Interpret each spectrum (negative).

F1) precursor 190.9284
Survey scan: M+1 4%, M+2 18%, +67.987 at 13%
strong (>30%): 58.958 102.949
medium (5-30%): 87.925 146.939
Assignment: Reads as inorganic or metal-containing ion. Confidence 0.80. Retention 627 s. Energy setting: 40.

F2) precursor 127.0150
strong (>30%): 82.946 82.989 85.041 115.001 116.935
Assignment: Tentative composition C4H3N2O3-. A better scan would help confirm this. Much of the strong signal is not assigned to this ion. The spectrum may be mixed. Retention 612 s. Energy setting: 40.

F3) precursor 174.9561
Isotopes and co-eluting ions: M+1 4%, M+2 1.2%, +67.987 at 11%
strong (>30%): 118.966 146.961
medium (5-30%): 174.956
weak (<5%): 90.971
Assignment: Probably not a sample metabolite as such: calcium adduct ion, CaC3H3O6-. Confidence 0.89. Retention 617 s. Energy setting: 40.

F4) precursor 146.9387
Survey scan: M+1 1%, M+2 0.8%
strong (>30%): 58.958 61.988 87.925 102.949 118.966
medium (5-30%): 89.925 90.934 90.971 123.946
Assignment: Reads as inorganic or metal-containing ion. Confidence 0.80. Retention 612 s. Energy setting: 40.

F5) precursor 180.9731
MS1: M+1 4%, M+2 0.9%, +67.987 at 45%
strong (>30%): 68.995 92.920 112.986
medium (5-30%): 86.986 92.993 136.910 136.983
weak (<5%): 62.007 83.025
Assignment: Mass differences fit CO2 to 136.983. Composition C3HF3NaO4-; not identified further. Another ion of the same compound would help confirm this. Confidence 0.92. Retention 624 s. Energy setting: 40.

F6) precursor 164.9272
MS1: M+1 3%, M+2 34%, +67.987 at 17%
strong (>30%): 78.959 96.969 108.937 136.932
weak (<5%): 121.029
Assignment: Reads as inorganic or metal-containing ion. Confidence 0.80. Retention 620 s. Energy setting: 40.

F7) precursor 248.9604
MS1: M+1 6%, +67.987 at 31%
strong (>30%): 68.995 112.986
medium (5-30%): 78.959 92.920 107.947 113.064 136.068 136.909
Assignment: Reads as inorganic or metal-containing ion. Confidence 0.80. Retention 617 s. Energy setting: 40.

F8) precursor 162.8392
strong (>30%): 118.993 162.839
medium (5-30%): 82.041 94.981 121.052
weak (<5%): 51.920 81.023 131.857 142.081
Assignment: Unknown. The spectrum may be mixed. Retention 613 s. Energy setting: 40.

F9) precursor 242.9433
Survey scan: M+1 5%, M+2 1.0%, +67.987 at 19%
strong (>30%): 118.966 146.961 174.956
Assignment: Reads as inorganic or metal-containing ion. Confidence 0.80. Retention 620 s. Energy setting: 40.

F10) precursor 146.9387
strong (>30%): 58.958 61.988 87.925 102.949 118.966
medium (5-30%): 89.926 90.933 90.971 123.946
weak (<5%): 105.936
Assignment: Reads as inorganic or metal-containing ion. Confidence 0.80. Retention 624 s. Energy setting: 40.

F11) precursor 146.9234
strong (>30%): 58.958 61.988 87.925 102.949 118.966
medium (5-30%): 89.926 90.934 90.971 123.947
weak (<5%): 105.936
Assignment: Reads as inorganic or metal-containing ion. Confidence 0.80. The spectrum may be mixed. Retention 620 s. Energy setting: 40.

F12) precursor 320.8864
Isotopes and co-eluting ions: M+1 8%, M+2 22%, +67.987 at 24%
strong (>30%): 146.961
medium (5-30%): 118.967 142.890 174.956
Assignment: Reads as inorganic or metal-containing ion. Confidence 0.80. Retention 613 s. Energy setting: 40.

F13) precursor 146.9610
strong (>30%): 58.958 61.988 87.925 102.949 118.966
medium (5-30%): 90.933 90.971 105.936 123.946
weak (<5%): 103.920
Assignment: Reads as inorganic or metal-containing ion. Confidence 0.80. The spectrum may be mixed. Retention 619 s. Energy setting: 40.

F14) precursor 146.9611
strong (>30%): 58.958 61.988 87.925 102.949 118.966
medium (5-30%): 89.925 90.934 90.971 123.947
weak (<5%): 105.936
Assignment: Reads as inorganic or metal-containing ion. Confidence 0.80. The spectrum may be mixed. Retention 605 s. Energy setting: 40.

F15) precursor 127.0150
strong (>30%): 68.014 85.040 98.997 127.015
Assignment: C4H3N2O3-; most likely C4H4N2O3 as [M-H]-. No structure assigned. Confidence 0.70. The spectrum may be mixed. Retention 623 s. Energy setting: 40.

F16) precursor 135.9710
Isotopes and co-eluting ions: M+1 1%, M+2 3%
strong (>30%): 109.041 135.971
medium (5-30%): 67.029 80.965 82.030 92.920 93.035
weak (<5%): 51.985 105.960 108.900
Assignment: C2H2NO4S-; most likely C2H3NO4S as [M-H]-. No structure assigned. Retention 614 s. Energy setting: 40.

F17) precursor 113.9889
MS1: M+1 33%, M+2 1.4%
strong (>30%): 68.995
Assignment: [M-H]- of C2HF3O2, probably Trifluoroacetic acid, O=C(O)C(F)(F)F. Likely class: Carboxylic acids and derivatives. What was isolated is the M+1 isotope of that ion. Confidence 0.77. Retention 612 s. Energy setting: 40.

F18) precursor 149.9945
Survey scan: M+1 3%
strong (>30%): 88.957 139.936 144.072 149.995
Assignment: Reads as inorganic or metal-containing ion. A better scan would help confirm this. Confidence 0.78. Retention 610 s. Energy setting: 40.

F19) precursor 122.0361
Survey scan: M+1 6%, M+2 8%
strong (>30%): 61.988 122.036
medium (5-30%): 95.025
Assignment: Mass differences fit HCN to 95.025. Tentative composition C5H4N3O-. May be an in-source fragment. Retention 606 s. Energy setting: 40.

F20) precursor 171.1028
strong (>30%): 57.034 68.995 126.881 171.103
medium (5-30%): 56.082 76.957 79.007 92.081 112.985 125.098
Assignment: Composition C9H15O3-; not identified further. A better scan would help confirm this. Much of the strong signal is not assigned to this ion. The spectrum may be mixed. Retention 610 s. Energy setting: 40.

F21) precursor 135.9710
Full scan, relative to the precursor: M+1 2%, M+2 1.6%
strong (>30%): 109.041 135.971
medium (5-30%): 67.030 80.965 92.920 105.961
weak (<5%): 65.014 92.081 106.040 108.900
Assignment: Mass differences fit CH2O to 105.961. C2H2NO4S-; most likely C2H3NO4S as [M-H]-. No structure assigned. Retention 624 s. Energy setting: 40.

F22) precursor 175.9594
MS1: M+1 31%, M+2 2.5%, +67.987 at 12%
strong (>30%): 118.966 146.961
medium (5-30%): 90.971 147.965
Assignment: Reads as inorganic or metal-containing ion. Confidence 0.80. Retention 619 s. Energy setting: 40.

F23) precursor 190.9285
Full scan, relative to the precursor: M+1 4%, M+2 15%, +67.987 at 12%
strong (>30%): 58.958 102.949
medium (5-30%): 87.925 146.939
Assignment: Reads as inorganic or metal-containing ion. Confidence 0.80. Retention 606 s. Energy setting: 40.

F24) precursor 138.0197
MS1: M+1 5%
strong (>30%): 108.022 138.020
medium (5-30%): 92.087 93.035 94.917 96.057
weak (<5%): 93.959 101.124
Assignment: [M-H]- of C6H5NO3; best candidate, uncertain: 4-Nitrophenol, O=[N+]([O-])c1ccc(O)cc1. Retention 613 s. Energy setting: 40.

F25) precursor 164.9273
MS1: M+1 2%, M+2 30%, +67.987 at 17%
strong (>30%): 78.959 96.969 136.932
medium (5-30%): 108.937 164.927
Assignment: Reads as inorganic or metal-containing ion. Confidence 0.80. Retention 609 s. Energy setting: 40.

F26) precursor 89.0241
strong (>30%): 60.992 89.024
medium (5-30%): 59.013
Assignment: Mass differences fit C2H4 to 60.992. C3H5O3-; most likely C3H6O3 as [M-H]-. No structure assigned. A better scan would help confirm this. Confidence 0.90. The spectrum may be mixed. Retention 611 s. Energy setting: 40.
Possible structures for C3H6O3 [M-H]- (probability): Lactic acid, CC(O)C(=O)O, p=32% | Dihydroxyacetone, O=C(CO)CO, p=13% | oxetane-2,2-diol, OC1(O)CCO1, p=8% | 3-hydroxypropionic acid, O=C(O)CCO, p=6% | prop-2-ene-1,1,1-triol, C=CC(O)(O)O, p=5% | something else, p=36%

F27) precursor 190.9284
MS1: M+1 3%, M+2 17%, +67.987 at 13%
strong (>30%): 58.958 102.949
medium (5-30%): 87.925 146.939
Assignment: Reads as inorganic or metal-containing ion. Confidence 0.80. Retention 617 s. Energy setting: 40.

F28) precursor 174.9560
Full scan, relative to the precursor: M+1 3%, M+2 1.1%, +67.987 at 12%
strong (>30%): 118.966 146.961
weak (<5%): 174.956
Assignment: Probably not a sample metabolite as such: calcium adduct ion, CaC3H3O6-. Confidence 0.89. Retention 628 s. Energy setting: 40.

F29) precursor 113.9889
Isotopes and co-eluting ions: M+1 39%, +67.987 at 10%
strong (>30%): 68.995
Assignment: [M-H]- of C2HF3O2, probably Trifluoroacetic acid, O=C(O)C(F)(F)F. Likely class: Carboxylic acids and derivatives. What was isolated is the M+1 isotope of that ion. Confidence 0.77. Retention 625 s. Energy setting: 40.

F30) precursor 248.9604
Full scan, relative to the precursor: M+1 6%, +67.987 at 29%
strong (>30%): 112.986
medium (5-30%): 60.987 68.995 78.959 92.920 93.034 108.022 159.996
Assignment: Reads as inorganic or metal-containing ion. A better scan would help confirm this. Confidence 0.78. Retention 605 s. Energy setting: 40.

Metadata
Source: Canis lupus familiaris
Mass spectrometer: Thermo Q Exactive Orbitrap
Material: serum
This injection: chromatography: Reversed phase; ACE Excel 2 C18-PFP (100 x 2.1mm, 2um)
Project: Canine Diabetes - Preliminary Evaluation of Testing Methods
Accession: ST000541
